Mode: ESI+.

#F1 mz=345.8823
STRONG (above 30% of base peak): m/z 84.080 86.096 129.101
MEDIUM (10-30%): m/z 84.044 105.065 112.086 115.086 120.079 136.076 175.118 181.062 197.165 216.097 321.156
Small ions: 136.076 C8H10NO+, 115.086 C5H11N2O+, 112.086 C5H10N3+, 105.065 C3H9N2O2+, 86.096 C5H12N+, 84.080 C5H10N+, 84.044 C4H6NO+. Eluted at 69 s.

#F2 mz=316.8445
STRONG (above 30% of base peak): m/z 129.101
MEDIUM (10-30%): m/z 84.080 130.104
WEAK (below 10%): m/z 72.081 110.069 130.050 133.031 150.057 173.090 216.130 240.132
Small ions: 84.080 C5H10N+, 72.081 C4H10N+. Eluted at 89 s.

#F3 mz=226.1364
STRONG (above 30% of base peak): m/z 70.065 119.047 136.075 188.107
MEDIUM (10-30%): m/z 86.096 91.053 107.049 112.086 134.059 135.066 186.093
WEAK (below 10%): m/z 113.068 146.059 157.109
Small ions: 112.086 C5H10N3+, 91.053 C7H7+, 86.096 C5H12N+, 70.065 C4H8N+. Eluted at 94 s.

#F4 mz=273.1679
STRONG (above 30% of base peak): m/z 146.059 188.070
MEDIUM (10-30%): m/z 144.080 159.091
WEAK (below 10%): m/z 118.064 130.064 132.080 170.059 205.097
Small ions: 132.080 C9H10N+, 118.064 C8H8N+. Eluted at 99 s.

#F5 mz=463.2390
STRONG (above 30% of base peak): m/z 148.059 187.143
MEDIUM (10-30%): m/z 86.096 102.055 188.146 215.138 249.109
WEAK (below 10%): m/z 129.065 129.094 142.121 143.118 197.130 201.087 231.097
Small ions: 143.118 C7H15N2O+, 129.065 C5H9N2O2+, 102.055 C4H8NO2+, 86.096 C5H12N+. Eluted at 116 s.

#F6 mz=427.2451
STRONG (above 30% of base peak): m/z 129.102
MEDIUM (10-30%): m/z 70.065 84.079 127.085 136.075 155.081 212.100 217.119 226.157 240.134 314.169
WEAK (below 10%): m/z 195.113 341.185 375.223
Small ions: 84.079 C5H10N+, 70.065 C4H8N+. Eluted at 120 s.

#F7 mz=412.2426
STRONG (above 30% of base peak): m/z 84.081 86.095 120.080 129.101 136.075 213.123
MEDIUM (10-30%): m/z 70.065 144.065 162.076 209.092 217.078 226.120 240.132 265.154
Ion formula probably C20H34N3O6+. Another ion of the same compound would help confirm this. Eluted at 131 s.
Annotated peaks: 70.065 C4H8N+; 84.081 C5H10N+; 86.095 C5H12N+; 136.075 C8H10NO+; 144.065 C6H10NO3+; 162.076 C6H12NO4+; 209.092 C10H13N2O3+; 213.123 C10H17N2O3+ loss of C10H17NO3; 226.120 C15H16NO+ loss of C5H18N2O5; 240.132 C11H18N3O3+ loss of C9H16O3; 265.154 C14H21N2O3+ loss of C6H13NO3

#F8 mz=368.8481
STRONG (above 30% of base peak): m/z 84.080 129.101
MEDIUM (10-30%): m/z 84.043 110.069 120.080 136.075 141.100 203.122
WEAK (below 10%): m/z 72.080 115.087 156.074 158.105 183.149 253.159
Small ions: 115.087 C5H11N2O+, 84.080 C5H10N+, 72.080 C4H10N+. Eluted at 143 s.

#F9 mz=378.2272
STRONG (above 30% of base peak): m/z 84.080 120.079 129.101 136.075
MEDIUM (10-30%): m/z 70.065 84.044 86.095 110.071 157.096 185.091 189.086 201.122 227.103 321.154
Small ions: 86.095 C5H12N+, 84.080 C5H10N+, 84.044 C4H6NO+, 70.065 C4H8N+. Eluted at 157 s.

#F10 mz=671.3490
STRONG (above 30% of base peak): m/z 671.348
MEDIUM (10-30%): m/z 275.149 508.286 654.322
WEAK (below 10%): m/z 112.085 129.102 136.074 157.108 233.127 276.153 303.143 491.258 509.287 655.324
Losses from the precursor: NH3 to 654.322. Formula candidates: C31H51N4O12+ (96% of fragment height); C34H52N2NaO10+ (92% of fragment height). Eluted at 166 s.

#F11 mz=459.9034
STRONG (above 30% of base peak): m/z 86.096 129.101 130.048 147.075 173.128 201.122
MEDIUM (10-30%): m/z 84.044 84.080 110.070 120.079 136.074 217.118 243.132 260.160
Small ions: 110.070 C5H8N3+, 86.096 C5H12N+, 84.080 C5H10N+, 84.044 C4H6NO+. Eluted at 167 s.

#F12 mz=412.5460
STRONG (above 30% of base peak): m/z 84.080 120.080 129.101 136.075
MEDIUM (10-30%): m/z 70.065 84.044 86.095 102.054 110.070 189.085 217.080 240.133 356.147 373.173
Small ions: 110.070 C5H8N3+, 102.054 C4H8NO2+, 86.095 C5H12N+, 84.080 C5H10N+, 84.044 C4H6NO+, 70.065 C4H8N+. Eluted at 175 s.

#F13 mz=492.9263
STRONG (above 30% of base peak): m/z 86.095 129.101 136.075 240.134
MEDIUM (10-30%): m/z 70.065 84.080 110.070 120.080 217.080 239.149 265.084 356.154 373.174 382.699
Small ions: 86.095 C5H12N+, 84.080 C5H10N+, 70.065 C4H8N+. Eluted at 180 s.

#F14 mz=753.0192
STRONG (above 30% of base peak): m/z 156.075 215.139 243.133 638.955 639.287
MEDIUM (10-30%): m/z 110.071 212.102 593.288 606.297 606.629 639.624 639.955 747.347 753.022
No confident match or formula. Eluted at 186 s.

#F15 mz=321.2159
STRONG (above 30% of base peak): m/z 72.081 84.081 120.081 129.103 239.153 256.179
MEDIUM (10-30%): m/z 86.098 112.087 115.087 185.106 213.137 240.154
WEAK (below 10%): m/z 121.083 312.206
Small ions: 115.087 C5H11N2O+, 84.081 C5H10N+, 72.081 C4H10N+. Eluted at 194 s.

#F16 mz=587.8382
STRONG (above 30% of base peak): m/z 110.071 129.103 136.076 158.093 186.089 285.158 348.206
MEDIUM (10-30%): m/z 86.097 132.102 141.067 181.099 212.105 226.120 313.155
Not annotated. Eluted at 202 s.

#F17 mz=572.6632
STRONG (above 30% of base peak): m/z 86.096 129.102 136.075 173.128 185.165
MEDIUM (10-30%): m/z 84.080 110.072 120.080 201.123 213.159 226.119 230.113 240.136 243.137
Small ions: 86.096 C5H12N+, 84.080 C5H10N+. Eluted at 204 s.

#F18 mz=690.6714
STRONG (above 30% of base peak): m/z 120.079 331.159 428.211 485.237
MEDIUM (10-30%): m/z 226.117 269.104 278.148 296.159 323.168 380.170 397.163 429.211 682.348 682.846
Unassigned. Eluted at 207 s.

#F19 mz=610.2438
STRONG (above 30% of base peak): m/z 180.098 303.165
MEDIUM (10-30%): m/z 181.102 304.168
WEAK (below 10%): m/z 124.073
Formula candidates: C31H41NNaO8S+ (97% of fragment height). Eluted at 214 s.

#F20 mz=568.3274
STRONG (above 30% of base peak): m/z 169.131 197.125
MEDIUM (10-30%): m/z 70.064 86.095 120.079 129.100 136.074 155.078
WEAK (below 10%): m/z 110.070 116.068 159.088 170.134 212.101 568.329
Small ions: 110.070 C5H8N3+, 86.095 C5H12N+, 70.064 C4H8N+. Eluted at 223 s.

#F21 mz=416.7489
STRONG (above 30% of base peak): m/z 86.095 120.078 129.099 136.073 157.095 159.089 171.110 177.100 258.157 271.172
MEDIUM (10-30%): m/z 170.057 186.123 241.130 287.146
Small ions: 86.095 C5H12N+. Eluted at 225 s.

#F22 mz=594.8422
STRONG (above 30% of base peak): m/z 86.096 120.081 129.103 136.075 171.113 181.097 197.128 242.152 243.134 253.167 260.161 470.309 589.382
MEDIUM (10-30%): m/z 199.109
Small ions: 136.075 C8H10NO+, 86.096 C5H12N+. Eluted at 229 s.

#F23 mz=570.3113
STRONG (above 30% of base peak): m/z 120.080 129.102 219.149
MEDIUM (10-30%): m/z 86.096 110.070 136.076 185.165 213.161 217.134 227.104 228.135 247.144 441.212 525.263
Small ions: 136.076 C8H10NO+, 86.096 C5H12N+. Formula candidates: C33H45KN3O3+ (92% of fragment height). Eluted at 229 s.

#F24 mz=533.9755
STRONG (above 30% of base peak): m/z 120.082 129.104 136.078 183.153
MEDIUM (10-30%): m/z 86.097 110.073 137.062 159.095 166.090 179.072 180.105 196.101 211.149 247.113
Small ions: 86.097 C5H12N+. Eluted at 230 s.

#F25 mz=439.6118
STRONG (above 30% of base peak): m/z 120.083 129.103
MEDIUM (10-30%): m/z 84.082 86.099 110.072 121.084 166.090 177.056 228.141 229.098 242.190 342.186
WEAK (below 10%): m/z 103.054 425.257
Small ions: 103.054 C8H7+. Eluted at 231 s.

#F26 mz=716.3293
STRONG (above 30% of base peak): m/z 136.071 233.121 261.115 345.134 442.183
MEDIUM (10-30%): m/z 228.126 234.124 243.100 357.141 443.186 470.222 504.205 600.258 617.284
Not annotated. Eluted at 240 s.

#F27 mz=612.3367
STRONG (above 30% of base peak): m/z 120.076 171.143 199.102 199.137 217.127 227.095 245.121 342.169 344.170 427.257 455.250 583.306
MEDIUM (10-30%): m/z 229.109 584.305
Losses from the precursor: C2H4 to 584.305. Eluted at 256 s.

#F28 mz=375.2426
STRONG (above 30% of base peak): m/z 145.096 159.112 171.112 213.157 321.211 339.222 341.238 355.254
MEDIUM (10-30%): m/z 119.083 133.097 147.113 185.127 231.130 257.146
Losses from the precursor: 3 H2O to 321.211. Eluted at 273 s.

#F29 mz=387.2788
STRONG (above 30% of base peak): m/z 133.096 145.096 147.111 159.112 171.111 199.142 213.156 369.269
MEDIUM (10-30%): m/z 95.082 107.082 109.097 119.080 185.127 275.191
Small ions: 147.111 C6H15N2O2+, 145.096 C6H13N2O2+, 133.096 C5H13N2O2+, 119.080 C4H11N2O2+. Eluted at 303 s.

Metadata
Sample origin: Mus musculus
Acquired on: impact
Study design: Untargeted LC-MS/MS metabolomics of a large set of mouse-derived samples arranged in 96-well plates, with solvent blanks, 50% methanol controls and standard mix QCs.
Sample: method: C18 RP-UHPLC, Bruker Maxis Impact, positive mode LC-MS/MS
